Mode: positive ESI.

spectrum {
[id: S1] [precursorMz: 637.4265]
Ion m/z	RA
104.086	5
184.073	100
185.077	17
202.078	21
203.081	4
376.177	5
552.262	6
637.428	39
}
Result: Tentative composition C32H63NO9P+. What was isolated is the M+1 isotope of that ion. (p = 0.72). Retention time: 4.9 min. Collision energy 23.

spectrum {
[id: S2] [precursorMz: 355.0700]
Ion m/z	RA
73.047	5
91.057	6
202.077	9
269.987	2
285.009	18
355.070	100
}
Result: Likely siloxane background ion. (p = 0.95) The spectrum may be mixed. Retention time: 4.9 min. Collision energy 23.

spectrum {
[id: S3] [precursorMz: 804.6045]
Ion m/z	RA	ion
89.060	87	C4H9O2+
120.017	24
133.086	84	C6H13O3+
192.091	22
193.836	21
202.078	100	C16H10+•
289.808	25
470.258	26
488.721	22
804.604	46	C40H86NO14+ precursor
}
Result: Likely formula C40H82O14 ([M+NH4]+, ion C40H86NO14+). Class: Organooxygen compounds. This scan alone may not settle the call. (p = 0.87). Retention time: 4.9 min. Collision energy 23.
Structure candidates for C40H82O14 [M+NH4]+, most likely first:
- CCCCCCCCCCCCCCOCCOCCOCCOCCOCCOCCOCCOCCOCCOCCOCCOCCOCCO (0.40)
- other (0.60)

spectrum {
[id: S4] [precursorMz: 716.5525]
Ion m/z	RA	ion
87.044	12	C4H7O2+
89.060	81	C4H9O2+
133.086	100	C6H13O3+
177.112	38	C8H17O4+
184.073	11	C9H12O4+•
202.078	35	C16H10+•
221.139	12
241.253	11	C16H33O+
285.279	18	C18H37O2+
329.305	18	C20H41O3+
400.237	10
503.306	25	C22H47O12+
699.523	32	C36H75O12+ (NH3 lost)
716.555	39	C36H78NO12+ precursor
}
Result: Tentatively CCCCCCCCCCCCCCOCCOCCOCCOCCOCCOCCOCCOCCOCCOCCOCCO or a related isomer (C36H74O12, [M+NH4]+). Class: Organooxygen compounds. (p = 0.50). Retention time: 4.9 min. Collision energy 23.
Structure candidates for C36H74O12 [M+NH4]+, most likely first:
- CCCCCCCCCCCCCCOCCOCCOCCOCCOCCOCCOCCOCCOCCOCCOCCO (0.41)
- other (0.59)

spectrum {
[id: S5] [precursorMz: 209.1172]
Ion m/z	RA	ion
135.080	80	C9H11O+ (C3H6O2 lost)
149.023	3
202.078	9
209.117	100	C12H17O3+ precursor
}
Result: Likely formula C12H16O3 ([M+H]+, ion C12H17O3+). (p = 0.80). Retention time: 4.9 min. Collision energy 23.

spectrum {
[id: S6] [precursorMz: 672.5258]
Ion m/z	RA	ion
85.101	8	C6H13+
89.060	58	C4H9O2+
133.086	70	C6H13O3+
177.112	29	C8H17O4+
184.073	14	C9H12O4+•
202.077	34
221.139	12	C10H21O5+
285.278	10	C18H37O2+
329.306	10
459.281	13
489.354	38
613.347	100
655.500	35	C34H71O11+ (NH3 lost)
672.526	25	C34H74NO11+ precursor
}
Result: Likely formula C34H70O11 ([M+NH4]+, ion C34H74NO11+). Class: Organooxygen compounds. (p = 0.83). Retention time: 4.9 min. Collision energy 23.
Structure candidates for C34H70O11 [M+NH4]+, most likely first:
- CCCCCCCCCCCCCCOCCOCCOCCOCCOCCOCCOCCOCCOCCOCCO (0.44)
- other (0.56)

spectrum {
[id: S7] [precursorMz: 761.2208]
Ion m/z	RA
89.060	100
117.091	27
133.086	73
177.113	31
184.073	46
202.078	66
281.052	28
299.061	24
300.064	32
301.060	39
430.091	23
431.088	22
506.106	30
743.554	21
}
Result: No confident formula. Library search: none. The spectrum may be mixed. Retention time: 4.9 min. Collision energy 23.

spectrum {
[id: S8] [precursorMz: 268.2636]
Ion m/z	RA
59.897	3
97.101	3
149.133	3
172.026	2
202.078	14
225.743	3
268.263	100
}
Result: The ion is C17H34NO+. This scan alone may not settle the call. Retention time: 4.9 min. Collision energy 23.

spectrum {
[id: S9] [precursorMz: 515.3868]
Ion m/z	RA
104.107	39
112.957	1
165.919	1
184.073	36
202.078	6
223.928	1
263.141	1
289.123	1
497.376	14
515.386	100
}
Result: Losses from the precursor: H2O to 497.376. No confident formula. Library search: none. Retention time: 4.9 min. Collision energy 23.

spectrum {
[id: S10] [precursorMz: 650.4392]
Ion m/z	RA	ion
184.073	100	C5H15NO4P+
650.439	45	C33H65NO9P+ precursor
}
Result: Likely the lipid PC 25:1;O (C33H64NO9P, [M+H]+). (p = 0.72). Retention time: 5.0 min. Collision energy 23.

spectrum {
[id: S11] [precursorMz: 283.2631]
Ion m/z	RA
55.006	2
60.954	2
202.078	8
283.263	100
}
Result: Tentative composition C18H35O2+. Retention time: 5.0 min. Collision energy 23.

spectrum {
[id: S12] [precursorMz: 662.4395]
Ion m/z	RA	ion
184.073	100	C5H15NO4P+
202.078	4
662.439	34	C34H65NO9P+ precursor
}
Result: Tentative composition C34H65NO9P+. (p = 0.63). Retention time: 5.0 min. Collision energy 23.

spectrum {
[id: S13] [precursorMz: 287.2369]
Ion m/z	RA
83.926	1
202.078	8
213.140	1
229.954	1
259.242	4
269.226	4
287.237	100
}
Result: Likely formula C20H30O ([M+H]+, ion C20H31O+). Retention time: 5.0 min. Collision energy 23.

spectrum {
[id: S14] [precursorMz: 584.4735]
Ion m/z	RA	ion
71.086	21	C5H11+
85.101	17	C6H13+
89.060	82	C4H9O2+
133.086	100	C6H13O3+
177.112	52	C8H17O4+
197.854	13
202.078	79
207.007	12
221.139	24	C10H21O5+
285.280	20	C18H37O2+
329.304	27
371.227	54	C16H35O9+
567.446	78	C30H63O9+ (NH3 lost)
584.475	19	C30H66NO9+ precursor
}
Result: Tentatively CCCCCCCCCCCCCCOCCOCCOCCOCCOCCOCCOCCOCCO or a related isomer (C30H62O9, [M+NH4]+). Class: Organooxygen compounds. (p = 0.67). Retention time: 5.0 min. Collision energy 23.
Structure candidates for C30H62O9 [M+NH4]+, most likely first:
- CCCCCCCCCCCCCCOCCOCCOCCOCCOCCOCCOCCOCCO (0.67)
- other (0.33)

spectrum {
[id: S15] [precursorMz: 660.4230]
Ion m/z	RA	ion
70.996	7
89.060	11
94.044	7
133.086	8
184.073	100	C5H15NO4P+
198.128	8	C14H16N+
202.078	39
290.698	6
297.822	7
315.336	6
399.274	8	C22H39O6+
531.991	7
643.457	9
660.425	41	C34H63NO9P+ precursor
}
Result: A weak lead: PS O-28:3, C34H62NO9P, [M+H]+. This scan alone may not settle the call. (p = 0.69) The spectrum may be mixed. Retention time: 5.0 min. Collision energy 23.

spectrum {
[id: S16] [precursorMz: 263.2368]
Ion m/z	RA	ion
81.070	3	C6H9+ (C12H22O lost)
95.086	5	C7H11+ (C11H20O lost)
109.101	3	C8H13+ (C10H18O lost)
121.101	3	C9H13+ (C9H18O lost)
123.117	6	C9H15+ (C9H16O lost)
163.148	3	C12H19+ (C6H12O lost)
202.078	9
203.082	2
245.226	16	C18H29+ (H2O lost)
263.237	100	C18H31O+ precursor
}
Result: Likely formula C18H30O ([M+H]+, ion C18H31O+). (p = 0.82). Retention time: 5.0 min. Collision energy 23.

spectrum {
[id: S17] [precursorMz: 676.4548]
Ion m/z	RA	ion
184.073	100	C5H15NO4P+
676.455	42	C35H67NO9P+ precursor
}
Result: A weak lead: PS O-29:2, C35H66NO9P, [M+H]+. (p = 0.54). Retention time: 5.0 min. Collision energy 23.

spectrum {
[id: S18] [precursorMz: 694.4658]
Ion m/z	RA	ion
80.948	10
100.089	9
155.190	8
182.892	8
184.073	100	C5H15NO4P+
202.078	44
307.262	18	C20H35O2+
398.044	8
400.375	8
662.443	11
694.463	29	C35H69NO10P+ precursor
}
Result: Tentative composition C35H69NO10P+. (p = 0.53). Retention time: 5.0 min. Collision energy 23.

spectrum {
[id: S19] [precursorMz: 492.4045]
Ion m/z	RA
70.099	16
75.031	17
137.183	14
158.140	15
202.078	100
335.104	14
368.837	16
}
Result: Tentative composition C30H54NO4+. This scan alone may not settle the call. Retention time: 5.0 min. Collision energy 23.

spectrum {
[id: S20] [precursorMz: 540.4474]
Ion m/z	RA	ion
71.086	12	C5H11+
85.101	18	C6H13+
89.060	87
113.076	12
133.086	100
177.112	51
202.078	52
203.083	13
221.138	15
285.279	24	C18H37O2+
327.201	81	C14H31O8+
329.305	17
523.420	84	C28H59O8+ (NH3 lost)
540.445	23	C28H62NO8+ precursor
}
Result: Tentatively CCCCCCCCCCCCCCOCCOCCOCCOCCOCCOCCOCCO or a related isomer (C28H58O8, [M+NH4]+). Class: Organooxygen compounds. (p = 0.51). Retention time: 5.0 min. Collision energy 23.
Structure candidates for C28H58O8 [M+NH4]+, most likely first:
- CCCCCCCCCCCCCCOCCOCCOCCOCCOCCOCCOCCO (0.34)
- other (0.66)

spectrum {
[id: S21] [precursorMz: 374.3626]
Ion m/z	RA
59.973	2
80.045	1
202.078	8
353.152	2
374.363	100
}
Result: Tentative composition C22H48NO3+. This scan alone may not settle the call. Retention time: 5.0 min. Collision energy 23.

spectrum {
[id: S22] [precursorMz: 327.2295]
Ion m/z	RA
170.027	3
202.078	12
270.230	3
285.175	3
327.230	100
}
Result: The ion is C20H32NaO2+. Another ion of the same compound would help confirm this. Retention time: 5.0 min. Collision energy 23.

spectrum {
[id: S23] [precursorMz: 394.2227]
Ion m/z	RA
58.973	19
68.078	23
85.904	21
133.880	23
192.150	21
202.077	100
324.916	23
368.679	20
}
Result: Tentative composition C21H32NO6+. Another ion of the same compound would help confirm this. Retention time: 5.0 min. Collision energy 23.

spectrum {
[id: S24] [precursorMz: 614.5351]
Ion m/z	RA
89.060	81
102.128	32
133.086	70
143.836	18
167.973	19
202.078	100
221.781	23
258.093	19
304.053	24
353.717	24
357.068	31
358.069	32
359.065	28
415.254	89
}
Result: Tentative composition C36H72NO6+. This scan alone may not settle the call. Retention time: 5.0 min. Collision energy 23.

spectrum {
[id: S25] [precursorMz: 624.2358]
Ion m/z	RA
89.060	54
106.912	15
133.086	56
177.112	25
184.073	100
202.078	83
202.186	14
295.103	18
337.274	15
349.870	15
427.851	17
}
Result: No confident formula. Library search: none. Retention time: 5.0 min. Collision energy 23.

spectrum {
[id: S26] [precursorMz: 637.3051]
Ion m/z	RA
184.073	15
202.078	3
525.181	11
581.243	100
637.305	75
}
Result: Losses from the precursor: C4H8 to 581.243. Tentative formulas, best first: C28H46N4NaO11+ (score 0.34, explains 86%). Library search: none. Retention time: 5.1 min. Collision energy 23.

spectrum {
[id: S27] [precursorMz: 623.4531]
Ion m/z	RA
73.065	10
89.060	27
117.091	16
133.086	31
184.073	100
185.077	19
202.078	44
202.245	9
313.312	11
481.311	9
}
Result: No confident formula. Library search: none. The spectrum may be mixed. Retention time: 5.1 min. Collision energy 23.

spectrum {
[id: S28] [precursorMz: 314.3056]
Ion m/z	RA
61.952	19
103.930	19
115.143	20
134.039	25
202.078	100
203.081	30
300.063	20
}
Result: Tentative composition C19H40NO2+. This scan alone may not settle the call. Retention time: 5.1 min. Collision energy 23.

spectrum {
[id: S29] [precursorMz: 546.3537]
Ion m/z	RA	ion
86.096	5	C5H12N+
104.107	68	C5H14NO+
202.078	12
487.279	91	C23H45NaO7P+ (C3H9N lost)
542.328	3
546.353	100	C26H54NNaO7P+ precursor
}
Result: A weak lead: LPC 18:0, C26H54NO7P, [M+Na]+. (p = 0.60). Retention time: 5.1 min. Collision energy 23.

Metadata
Sample origin: Homo sapiens
Instrument: Thermo Orbitrap Exploris 240
Preparation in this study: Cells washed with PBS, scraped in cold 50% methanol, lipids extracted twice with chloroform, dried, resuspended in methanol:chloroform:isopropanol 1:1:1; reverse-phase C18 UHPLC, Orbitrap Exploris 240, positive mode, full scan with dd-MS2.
Time: 48 hours post infection
Material: cultured fibroblast cells
Strain: HFF-hTERT fibroblasts
Treatment: HCMV infection (TB40/E-GFP)
Project: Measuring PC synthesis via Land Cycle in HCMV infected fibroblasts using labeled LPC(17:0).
